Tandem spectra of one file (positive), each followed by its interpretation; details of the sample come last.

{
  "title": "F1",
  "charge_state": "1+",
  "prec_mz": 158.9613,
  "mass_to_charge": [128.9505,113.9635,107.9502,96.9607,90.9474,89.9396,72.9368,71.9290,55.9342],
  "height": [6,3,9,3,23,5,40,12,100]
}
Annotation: Likely inorganic or metal-containing ion. Estimated probability 0.80. Retention time: 1.0 min.

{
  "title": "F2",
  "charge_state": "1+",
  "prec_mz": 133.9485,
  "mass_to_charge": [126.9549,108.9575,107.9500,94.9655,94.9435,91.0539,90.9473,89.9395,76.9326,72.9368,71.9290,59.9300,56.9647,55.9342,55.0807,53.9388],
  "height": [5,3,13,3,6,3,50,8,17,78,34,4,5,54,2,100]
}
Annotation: Likely inorganic or metal-containing ion. Estimated probability 0.80. Retention time: 1.0 min.

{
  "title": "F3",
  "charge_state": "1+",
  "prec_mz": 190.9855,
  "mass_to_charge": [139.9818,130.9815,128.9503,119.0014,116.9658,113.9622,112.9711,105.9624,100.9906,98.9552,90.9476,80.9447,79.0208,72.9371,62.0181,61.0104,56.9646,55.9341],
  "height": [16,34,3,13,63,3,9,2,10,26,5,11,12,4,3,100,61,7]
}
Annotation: Likely inorganic or metal-containing ion. Estimated probability 0.80. Retention time: 1.0 min.

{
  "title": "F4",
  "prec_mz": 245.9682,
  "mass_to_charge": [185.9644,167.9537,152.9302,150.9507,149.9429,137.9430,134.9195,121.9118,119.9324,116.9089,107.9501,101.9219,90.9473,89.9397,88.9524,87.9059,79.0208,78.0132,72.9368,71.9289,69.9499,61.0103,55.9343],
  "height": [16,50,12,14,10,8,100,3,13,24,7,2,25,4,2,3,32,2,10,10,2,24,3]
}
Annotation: Likely inorganic or metal-containing ion. Estimated probability 0.80. Retention time: 1.0 min.

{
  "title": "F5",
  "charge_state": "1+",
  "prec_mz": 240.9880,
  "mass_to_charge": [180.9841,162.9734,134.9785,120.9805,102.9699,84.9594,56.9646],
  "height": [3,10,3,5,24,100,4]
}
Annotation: Likely inorganic or metal-containing ion. Estimated probability 0.80. Retention time: 1.0 min.

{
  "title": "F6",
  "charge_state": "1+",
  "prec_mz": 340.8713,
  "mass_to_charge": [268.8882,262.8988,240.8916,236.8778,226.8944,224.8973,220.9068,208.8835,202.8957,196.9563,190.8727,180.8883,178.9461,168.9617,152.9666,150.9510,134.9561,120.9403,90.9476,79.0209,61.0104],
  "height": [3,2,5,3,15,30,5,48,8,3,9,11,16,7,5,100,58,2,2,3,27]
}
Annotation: Likely inorganic or metal-containing ion. Estimated probability 0.80. Retention time: 1.0 min.

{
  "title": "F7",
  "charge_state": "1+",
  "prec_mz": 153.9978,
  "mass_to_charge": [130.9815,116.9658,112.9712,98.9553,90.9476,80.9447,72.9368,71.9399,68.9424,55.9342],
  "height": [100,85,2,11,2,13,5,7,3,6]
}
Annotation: Likely inorganic or metal-containing ion. Estimated probability 0.80. Retention time: 1.0 min.

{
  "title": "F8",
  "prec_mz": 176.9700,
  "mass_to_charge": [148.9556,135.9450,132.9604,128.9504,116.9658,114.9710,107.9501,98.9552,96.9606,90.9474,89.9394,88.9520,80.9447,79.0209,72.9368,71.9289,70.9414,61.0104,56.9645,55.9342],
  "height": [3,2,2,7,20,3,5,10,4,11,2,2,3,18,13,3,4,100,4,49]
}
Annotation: Likely inorganic or metal-containing ion. Estimated probability 0.80. Retention time: 1.0 min.

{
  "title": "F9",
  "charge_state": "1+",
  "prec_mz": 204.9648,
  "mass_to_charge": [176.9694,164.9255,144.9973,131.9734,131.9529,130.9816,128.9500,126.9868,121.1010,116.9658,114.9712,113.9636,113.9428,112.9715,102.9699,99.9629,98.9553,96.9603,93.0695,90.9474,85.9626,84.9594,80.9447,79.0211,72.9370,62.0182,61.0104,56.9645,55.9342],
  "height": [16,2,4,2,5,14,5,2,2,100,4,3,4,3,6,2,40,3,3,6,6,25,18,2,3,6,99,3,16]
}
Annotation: Likely inorganic or metal-containing ion. Estimated probability 0.80. Retention time: 1.0 min.

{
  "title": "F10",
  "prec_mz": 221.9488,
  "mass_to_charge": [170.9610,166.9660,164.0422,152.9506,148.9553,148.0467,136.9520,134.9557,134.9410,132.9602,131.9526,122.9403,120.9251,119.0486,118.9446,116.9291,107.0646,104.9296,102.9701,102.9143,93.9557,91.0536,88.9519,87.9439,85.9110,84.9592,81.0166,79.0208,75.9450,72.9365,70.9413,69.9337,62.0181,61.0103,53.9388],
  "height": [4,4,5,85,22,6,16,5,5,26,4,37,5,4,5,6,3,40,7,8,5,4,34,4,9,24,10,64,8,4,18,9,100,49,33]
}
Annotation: Likely inorganic or metal-containing ion. Estimated probability 0.80. Retention time: 1.0 min.

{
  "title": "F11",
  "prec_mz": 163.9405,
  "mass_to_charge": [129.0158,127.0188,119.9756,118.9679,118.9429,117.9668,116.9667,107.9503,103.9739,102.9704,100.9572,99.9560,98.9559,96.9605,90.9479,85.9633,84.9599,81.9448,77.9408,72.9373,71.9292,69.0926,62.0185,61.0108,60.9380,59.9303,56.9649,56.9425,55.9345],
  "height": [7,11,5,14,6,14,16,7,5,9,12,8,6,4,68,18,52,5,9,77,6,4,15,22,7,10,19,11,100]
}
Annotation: Likely inorganic or metal-containing ion. Estimated probability 0.80. Retention time: 1.0 min.

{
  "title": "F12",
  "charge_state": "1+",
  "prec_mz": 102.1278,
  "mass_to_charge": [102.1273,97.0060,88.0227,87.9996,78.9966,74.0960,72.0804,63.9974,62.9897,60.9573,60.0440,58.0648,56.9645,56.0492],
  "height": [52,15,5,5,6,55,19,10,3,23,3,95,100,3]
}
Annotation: Ion formula C6H16N+; adduct and structure open. Likely class: Organonitrogen compounds. Estimated probability 0.95. Retention time: 1.0 min.
Peak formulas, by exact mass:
- 58.0648 C3H8N+ (C3H8 lost)
- 72.0804 C4H10N+ (C2H6 lost)
- 74.0960 C4H12N+ (C2H4 lost)
- 102.1273 C6H16N+ (precursor)

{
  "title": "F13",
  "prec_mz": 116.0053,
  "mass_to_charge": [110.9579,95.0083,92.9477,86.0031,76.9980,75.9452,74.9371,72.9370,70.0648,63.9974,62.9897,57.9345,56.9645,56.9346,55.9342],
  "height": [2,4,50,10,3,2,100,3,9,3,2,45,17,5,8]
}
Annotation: Likely inorganic or metal-containing ion. Estimated probability 0.80. Retention time: 1.0 min.

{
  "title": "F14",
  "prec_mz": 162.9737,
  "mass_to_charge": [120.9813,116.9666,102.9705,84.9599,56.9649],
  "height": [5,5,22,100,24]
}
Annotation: Likely inorganic or metal-containing ion. Estimated probability 0.80. Retention time: 1.0 min.

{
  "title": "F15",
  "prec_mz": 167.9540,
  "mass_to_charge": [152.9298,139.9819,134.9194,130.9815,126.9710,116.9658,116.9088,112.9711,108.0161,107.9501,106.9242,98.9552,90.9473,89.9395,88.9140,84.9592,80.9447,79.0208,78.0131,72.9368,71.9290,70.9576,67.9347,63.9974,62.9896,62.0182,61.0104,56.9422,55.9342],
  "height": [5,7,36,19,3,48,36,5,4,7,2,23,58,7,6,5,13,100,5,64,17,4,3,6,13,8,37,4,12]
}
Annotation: Likely inorganic or metal-containing ion. This scan alone may not settle the call. Estimated probability 0.78. Retention time: 1.0 min.

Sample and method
Study design: Test dataset for a metabolomics workshop on feature-based molecular networking. Extracts of three Piper species were analysed by untargeted LC-MS/MS with blanks and system suitability runs.
Sample metadata: method: Orbitrap ID-X, LC-MS/MS; run type: standard
Project: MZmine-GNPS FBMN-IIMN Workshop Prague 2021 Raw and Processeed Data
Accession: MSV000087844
